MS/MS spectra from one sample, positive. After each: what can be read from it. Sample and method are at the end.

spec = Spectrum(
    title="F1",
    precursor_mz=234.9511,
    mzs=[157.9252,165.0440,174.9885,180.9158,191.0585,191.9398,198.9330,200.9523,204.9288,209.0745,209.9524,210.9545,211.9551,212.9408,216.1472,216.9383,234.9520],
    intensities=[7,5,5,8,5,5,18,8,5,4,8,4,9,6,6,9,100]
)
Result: Likely inorganic or metal-containing ion. A better scan would help confirm this. Confidence 0.78. RT = 0.8 min

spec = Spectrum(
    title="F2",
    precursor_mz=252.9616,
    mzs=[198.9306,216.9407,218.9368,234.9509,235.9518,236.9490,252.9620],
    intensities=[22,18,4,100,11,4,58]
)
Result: Likely inorganic or metal-containing ion. Confidence 0.80. RT = 0.8 min

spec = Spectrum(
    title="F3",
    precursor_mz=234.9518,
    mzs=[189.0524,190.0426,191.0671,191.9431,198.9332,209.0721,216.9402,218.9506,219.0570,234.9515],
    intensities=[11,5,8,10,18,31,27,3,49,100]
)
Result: Likely inorganic or metal-containing ion. A better scan would help confirm this. Confidence 0.78. RT = 0.8 min

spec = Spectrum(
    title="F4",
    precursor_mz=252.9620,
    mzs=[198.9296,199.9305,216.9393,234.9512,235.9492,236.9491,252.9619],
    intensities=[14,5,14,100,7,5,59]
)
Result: Likely inorganic or metal-containing ion. Confidence 0.80. RT = 0.8 min

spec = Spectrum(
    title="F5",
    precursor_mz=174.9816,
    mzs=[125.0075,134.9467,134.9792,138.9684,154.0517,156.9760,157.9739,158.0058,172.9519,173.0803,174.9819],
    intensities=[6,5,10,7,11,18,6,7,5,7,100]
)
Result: Likely inorganic or metal-containing ion. A better scan would help confirm this. Confidence 0.72. RT = 0.9 min

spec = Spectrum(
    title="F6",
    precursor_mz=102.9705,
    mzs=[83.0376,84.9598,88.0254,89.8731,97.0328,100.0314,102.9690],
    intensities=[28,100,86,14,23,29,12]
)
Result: Likely inorganic or metal-containing ion. A better scan would help confirm this. Confidence 0.68. RT = 0.9 min

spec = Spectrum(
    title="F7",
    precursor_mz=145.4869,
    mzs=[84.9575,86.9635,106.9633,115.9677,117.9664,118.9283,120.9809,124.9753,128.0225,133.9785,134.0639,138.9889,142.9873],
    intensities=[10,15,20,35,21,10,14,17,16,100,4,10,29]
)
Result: Likely inorganic or metal-containing ion. Confidence 0.80. RT = 0.9 min

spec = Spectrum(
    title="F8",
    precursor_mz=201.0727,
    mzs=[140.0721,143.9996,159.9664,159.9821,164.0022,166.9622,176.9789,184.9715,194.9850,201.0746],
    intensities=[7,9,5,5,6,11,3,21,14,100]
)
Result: Likely inorganic or metal-containing ion. A better scan would help confirm this. Confidence 0.65. RT = 1.0 min

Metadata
Organism or sample type: Homo sapiens
Mass spectrometer: maXis
Material: facial skin swab
Clinical group: healthy
Extract: ethanol-water 1:1
Method: C18 reverse phase, ESI positive, maXis
Project: Shiseido skin samples
MassIVE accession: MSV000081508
